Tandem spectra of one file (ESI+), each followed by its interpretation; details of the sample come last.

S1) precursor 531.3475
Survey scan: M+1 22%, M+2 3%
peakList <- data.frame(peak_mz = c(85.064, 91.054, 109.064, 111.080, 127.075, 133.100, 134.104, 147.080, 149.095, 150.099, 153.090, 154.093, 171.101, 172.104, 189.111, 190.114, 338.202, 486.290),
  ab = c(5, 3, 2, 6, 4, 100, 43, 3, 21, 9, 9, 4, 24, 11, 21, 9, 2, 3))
C31H48NO6+; most likely C31H44O6 as [M+NH4]+. No structure assigned. What was isolated is the M+1 isotope of that ion. Retention 4.7 min. CE 27.

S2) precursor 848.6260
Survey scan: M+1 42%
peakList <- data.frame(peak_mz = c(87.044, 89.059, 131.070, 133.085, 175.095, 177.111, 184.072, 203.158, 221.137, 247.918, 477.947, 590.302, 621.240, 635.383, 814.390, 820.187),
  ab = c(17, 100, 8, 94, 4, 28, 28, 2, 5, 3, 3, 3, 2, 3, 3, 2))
Ion formula probably C42H90NO15+. Retention 4.7 min. CE 27.
Ranked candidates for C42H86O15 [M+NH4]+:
  CCCCCCCCCCCCCCOCCOCCOCCOCCOCCOCCOCCOCCOCCOCCOCCOCCOCCOCCO 0.46
  none of these 0.54
Fragment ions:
  221.137 C10H21O5+
  177.111 C8H17O4+
  133.085 C6H13O3+
  131.070 C6H11O3+
  89.059 C4H9O2+
  87.044 C4H7O2+

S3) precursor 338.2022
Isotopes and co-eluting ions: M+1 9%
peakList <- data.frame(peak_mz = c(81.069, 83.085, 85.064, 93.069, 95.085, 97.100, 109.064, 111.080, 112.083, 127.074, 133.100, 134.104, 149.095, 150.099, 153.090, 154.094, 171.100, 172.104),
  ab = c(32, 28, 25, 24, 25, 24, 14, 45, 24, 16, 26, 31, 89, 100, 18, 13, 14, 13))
Ion formula probably C19H29O5+. What was isolated is the M+1 isotope of that ion. Retention 4.7 min. CE 27.

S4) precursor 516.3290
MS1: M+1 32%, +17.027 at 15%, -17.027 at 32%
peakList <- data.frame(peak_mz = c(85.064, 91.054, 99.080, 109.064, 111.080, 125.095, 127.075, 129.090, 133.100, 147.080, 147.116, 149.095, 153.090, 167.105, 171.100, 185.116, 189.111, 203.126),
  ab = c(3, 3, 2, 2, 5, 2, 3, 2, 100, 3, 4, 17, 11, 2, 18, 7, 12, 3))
Fragments with one fitting formula: 133.100 C10H13+. Ranked ion formulas (unconfirmed): C30H46NO6+, score 0.21; C23H51NO9P+, score 0.12. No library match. Retention 4.7 min. CE 27.

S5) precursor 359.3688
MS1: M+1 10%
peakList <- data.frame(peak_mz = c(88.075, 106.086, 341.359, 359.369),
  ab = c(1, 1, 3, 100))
Ion formula probably C22H48NO2+. What was isolated is the M+1 isotope of that ion. Retention 4.8 min. CE 27.

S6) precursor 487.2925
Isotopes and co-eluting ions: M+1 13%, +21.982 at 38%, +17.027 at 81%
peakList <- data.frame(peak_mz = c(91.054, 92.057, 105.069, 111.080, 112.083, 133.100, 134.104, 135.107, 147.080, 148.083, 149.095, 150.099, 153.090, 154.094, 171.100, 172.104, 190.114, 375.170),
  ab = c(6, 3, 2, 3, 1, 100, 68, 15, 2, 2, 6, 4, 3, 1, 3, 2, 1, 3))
Fragments with one fitting formula: 133.100 C10H13+, 91.054 C7H7+. Formula: undetermined. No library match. Retention 4.7 min. CE 27.

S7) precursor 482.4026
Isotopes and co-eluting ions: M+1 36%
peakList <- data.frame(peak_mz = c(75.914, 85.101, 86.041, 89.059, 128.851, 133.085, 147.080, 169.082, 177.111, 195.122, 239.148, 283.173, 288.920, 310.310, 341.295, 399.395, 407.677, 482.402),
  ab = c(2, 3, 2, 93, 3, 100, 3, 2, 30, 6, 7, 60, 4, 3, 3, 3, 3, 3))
C25H56NO7+; most likely C25H52O7 as [M+NH4]+. No structure assigned. Retention 4.7 min. CE 27.
Ranked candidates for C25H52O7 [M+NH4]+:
  CCCCCCCCCCCCCOCCOCCOCCOCCOCCOCCO 0.13
  CCCCCCCCCCCC(C)OCCOCCOCCOCCOCCOCCO (in silico) 0.07
  none of these 0.80
Fragment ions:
  482.402 precursor
  283.173 C12H27O7+
  239.148 C10H23O6+
  195.122 C8H19O5+

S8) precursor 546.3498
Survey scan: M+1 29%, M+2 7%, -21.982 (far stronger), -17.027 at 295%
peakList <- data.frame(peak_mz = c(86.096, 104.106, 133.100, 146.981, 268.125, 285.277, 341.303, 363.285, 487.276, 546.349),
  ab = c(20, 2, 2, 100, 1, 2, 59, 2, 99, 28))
Probably LPC 18:0, C26H54NO7P, as [M+Na]+. Retention 4.8 min. CE 27.
Fragment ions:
  546.349 precursor
  487.276 C23H45NaO7P+ (loss of C3H9N)
  341.303 C21H41O3+
  146.981 C2H5NaO4P+
  86.096 C5H12N+

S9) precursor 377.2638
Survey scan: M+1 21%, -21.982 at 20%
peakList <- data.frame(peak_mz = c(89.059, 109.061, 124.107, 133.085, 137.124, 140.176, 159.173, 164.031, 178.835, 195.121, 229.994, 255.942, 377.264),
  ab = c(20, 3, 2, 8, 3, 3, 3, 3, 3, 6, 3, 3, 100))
Fragments with one fitting formula: 159.173 C10H23O+, 89.059 C4H9O2+. Ranked ion formulas (unconfirmed): C18H37N2O6+, score 0.14. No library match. Retention 4.8 min. CE 27.

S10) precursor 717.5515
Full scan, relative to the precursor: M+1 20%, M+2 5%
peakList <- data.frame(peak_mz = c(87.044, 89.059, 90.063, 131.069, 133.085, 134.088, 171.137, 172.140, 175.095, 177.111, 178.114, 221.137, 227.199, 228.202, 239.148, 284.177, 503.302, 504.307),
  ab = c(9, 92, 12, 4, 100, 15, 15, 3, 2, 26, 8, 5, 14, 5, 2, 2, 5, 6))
Ion formula probably C36H78NO12+. What was isolated is the M+1 isotope of that ion. Retention 4.7 min. CE 27.

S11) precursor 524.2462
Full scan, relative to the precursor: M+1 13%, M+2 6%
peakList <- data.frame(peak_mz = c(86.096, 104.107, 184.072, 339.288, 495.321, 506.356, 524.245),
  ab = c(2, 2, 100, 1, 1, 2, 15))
Ranked ion formulas (unconfirmed): C24H39NNaO10+, score 0.30. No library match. Retention 4.7 min. CE 27.

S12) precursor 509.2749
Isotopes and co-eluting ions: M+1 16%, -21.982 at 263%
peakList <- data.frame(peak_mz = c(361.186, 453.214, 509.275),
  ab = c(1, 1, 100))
Ion formula probably C29H43NaO4P+. Another ion of the same compound would help confirm this. Retention 4.8 min. CE 27.
Fragment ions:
  509.275 precursor
  453.214 C25H35NaO4P+ (loss of C4H8)
  361.186 C19H31NaO3P+

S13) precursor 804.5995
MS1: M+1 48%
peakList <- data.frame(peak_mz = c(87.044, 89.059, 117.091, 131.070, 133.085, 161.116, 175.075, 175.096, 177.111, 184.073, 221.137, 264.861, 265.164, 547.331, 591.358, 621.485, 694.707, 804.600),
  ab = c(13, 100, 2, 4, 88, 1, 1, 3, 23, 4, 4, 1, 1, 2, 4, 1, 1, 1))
Fragments with one fitting formula: 89.059 C4H9O2+, 87.044 C4H7O2+. Formula: undetermined. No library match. Retention 4.8 min. CE 27.

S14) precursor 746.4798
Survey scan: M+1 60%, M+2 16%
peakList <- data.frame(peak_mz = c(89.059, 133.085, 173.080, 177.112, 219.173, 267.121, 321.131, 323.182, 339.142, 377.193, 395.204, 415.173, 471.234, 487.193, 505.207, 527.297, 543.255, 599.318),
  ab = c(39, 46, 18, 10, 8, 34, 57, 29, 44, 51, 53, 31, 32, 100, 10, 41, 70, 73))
Ion formula probably C42H68NO10+. Retention 4.7 min. CE 27.
Fragment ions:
  527.297 C31H43O7+
  505.207 C26H33O10+
  471.234 C27H35O7+
  415.173 C23H27O7+
  395.204 C21H31O7+
  377.193 C21H29O6+
  339.142 C17H23O7+
  323.182 C18H27O5+
  321.131 C17H21O6+
  267.121 C14H19O5+
  219.173 C15H23O+
  173.080 C8H13O4+

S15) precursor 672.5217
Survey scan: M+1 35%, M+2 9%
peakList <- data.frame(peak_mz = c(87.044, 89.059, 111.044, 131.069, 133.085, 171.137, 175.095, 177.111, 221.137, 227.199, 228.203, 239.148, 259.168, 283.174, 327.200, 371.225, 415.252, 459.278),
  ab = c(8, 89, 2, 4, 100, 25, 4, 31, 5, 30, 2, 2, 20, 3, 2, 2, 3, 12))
C34H74NO11+; most likely C34H70O11 as [M+NH4]+. No structure assigned. Retention 4.8 min. CE 27.
Ranked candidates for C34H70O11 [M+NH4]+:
  CCCCCCCCCCCCCCOCCOCCOCCOCCOCCOCCOCCOCCOCCOCCO 0.28
  CCCCCCCCCCCCC(C)OCCOCCOCCOCCOCCOCCOCCOCCOCCOCCO (in silico) 0.05
  none of these 0.67
Fragment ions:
  459.278 C20H43O11+
  259.168 C17H23O2+
  227.199 C14H27O2+
  221.137 C10H21O5+
  177.111 C8H17O4+
  171.137 C10H19O2+
  133.085 C6H13O3+
  131.069 C6H11O3+
  89.059 C4H9O2+
  87.044 C4H7O2+

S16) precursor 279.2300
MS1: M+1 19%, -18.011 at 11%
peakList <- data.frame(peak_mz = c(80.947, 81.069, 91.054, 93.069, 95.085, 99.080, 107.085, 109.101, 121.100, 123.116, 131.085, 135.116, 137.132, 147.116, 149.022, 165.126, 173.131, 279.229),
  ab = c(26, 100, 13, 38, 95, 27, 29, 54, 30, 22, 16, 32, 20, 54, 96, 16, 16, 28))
Probably FA 18:3, C18H30O2, as [M+H]+. Retention 4.8 min. CE 27.
Fragment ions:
  279.229 precursor
  165.126 C11H17O+
  147.116 C11H15+
  137.132 C10H17+
  135.116 C10H15+
  131.085 C10H11+
  123.116 C9H15+
  121.100 C9H13+
  109.101 C8H13+
  107.085 C8H11+
  99.080 C6H11O+
  95.085 C7H11+
  93.069 C7H9+
  91.054 C7H7+
  81.069 C6H9+

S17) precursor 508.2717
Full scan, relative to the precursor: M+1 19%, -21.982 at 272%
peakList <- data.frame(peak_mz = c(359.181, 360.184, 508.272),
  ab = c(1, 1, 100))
Tentatively CCCc1ccc(C2OC(C(O)CO)C3OC(c4ccc(CCC)cc4)OC(CCC)C3O2)cc1 or a related isomer (C29H40O6, [M+Na]+). What was isolated is the M+1 isotope of that ion. Retention 4.7 min. CE 27.

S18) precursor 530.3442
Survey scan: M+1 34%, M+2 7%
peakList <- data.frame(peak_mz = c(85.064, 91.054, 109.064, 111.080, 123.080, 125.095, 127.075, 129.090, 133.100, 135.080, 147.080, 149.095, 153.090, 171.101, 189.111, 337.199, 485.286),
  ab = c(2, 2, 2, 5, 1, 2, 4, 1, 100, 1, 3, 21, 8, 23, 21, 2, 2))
C31H48NO6+; most likely C31H44O6 as [M+NH4]+. No structure assigned. Retention 4.7 min. CE 27.
Fragment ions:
  189.111 C9H17O4+
  171.101 C9H15O3+
  153.090 C9H13O2+
  149.095 C10H13O+
  133.100 C10H13+
  111.080 C7H11O+

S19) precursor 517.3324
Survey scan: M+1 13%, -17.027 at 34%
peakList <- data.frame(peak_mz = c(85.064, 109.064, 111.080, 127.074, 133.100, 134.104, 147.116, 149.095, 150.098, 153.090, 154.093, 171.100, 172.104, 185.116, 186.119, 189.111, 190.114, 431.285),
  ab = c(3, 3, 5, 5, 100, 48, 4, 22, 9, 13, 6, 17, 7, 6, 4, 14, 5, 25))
Ion formula probably C23H45N6O7+. This spectrum alone may not be enough to confirm it. Retention 4.7 min. CE 27.
Fragment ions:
  431.285 C20H39N4O6+ (loss of C3H6N2O)
  185.116 C10H17O3+
  171.100 C9H15O3+
  153.090 C9H13O2+
  149.095 C10H13O+
  133.100 C10H13+
  127.074 C7H11O2+
  111.080 C7H11O+

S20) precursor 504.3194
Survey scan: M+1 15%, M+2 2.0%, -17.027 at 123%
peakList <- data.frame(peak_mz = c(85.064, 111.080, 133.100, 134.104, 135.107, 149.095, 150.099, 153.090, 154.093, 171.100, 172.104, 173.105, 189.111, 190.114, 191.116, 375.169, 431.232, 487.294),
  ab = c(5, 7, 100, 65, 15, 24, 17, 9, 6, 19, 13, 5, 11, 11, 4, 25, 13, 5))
[M+NH4]+ of C29H40O6; best candidate, uncertain: CCCc1ccc(C2OC(C(O)CO)C3OC(c4ccc(CCC)cc4)OC(CCC)C3O2)cc1. What was isolated is the M+2 isotope of that ion. Retention 4.7 min. CE 27.

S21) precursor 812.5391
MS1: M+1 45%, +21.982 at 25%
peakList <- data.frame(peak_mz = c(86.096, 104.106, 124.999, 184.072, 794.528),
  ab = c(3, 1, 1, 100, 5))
Probably PC 36:5;O2, C44H78NO10P, as [M+H]+. Retention 4.7 min. CE 27.
Fragment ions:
  794.528 C44H77NO9P+ (loss of H2O)
  184.072 C5H15NO4P+

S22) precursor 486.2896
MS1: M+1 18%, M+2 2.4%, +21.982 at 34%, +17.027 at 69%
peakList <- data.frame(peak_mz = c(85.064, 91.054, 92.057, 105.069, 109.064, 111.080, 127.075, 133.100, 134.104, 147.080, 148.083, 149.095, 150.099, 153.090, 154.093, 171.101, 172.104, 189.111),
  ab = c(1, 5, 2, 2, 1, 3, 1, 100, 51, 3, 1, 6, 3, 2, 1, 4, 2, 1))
[M+H]+ of C29H40O6; best candidate, uncertain: CCCc1ccc(C2OC(C(O)CO)C3OC(c4ccc(CCC)cc4)OC(CCC)C3O2)cc1. What was isolated is the M+1 isotope of that ion. Retention 4.7 min. CE 27.

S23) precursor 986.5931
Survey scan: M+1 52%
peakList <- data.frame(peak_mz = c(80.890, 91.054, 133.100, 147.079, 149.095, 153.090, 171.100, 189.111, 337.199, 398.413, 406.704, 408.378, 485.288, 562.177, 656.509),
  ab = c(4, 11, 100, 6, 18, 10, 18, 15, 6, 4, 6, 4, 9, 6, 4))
Likely CCCc1ccc(C2OC(C(O)CO)C3OC(c4ccc(CCC)cc4)OC(CCC)C3O2)cc1 (C29H40O6, [2M+NH4]+). Another ion of the same compound would help confirm this. Retention 4.8 min. CE 27.
Fragment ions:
  656.509 C37H70NO8+
  485.288 C29H41O6+
  337.199 C19H29O5+
  189.111 C9H17O4+
  171.100 C9H15O3+
  153.090 C9H13O2+
  149.095 C10H13O+
  147.079 C10H11O+
  133.100 C10H13+
  91.054 C7H7+ benzyl/tropylium

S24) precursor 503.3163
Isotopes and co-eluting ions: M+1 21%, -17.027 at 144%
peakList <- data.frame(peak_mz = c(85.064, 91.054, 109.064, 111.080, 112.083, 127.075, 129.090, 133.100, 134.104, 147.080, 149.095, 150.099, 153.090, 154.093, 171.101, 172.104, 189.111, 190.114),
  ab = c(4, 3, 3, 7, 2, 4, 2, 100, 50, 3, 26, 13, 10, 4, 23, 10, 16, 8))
Likely CCCc1ccc(C2OC(C(O)CO)C3OC(c4ccc(CCC)cc4)OC(CCC)C3O2)cc1 (C29H40O6, [M+NH4]+). Class: Benzene and substituted derivatives. What was isolated is the M+1 isotope of that ion. Retention 4.7 min. CE 27.

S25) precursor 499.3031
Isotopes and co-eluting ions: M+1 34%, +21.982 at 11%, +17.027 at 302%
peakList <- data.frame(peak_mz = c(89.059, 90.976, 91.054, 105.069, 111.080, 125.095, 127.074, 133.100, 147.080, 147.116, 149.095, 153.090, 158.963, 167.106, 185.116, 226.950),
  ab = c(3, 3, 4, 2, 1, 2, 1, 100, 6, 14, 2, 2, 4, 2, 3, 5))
Fragments with one fitting formula: 147.116 C11H15+, 133.100 C10H13+. Ranked ion formulas (unconfirmed): C30H43O6+, score 0.28; C25H43N2O8+, score 0.11. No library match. Retention 4.7 min. CE 27.

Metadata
Species: Helicoverpa armigera
MS platform: Thermo Fusion Tribrid Orbitrap
Sample metadata: material: whole larvae; medium: artificial diet; treatment: artificial diet with rCanPI-7 protease inhibitor; method: positive mode; time: mid response (12-24 h); sample source: Mid
Project: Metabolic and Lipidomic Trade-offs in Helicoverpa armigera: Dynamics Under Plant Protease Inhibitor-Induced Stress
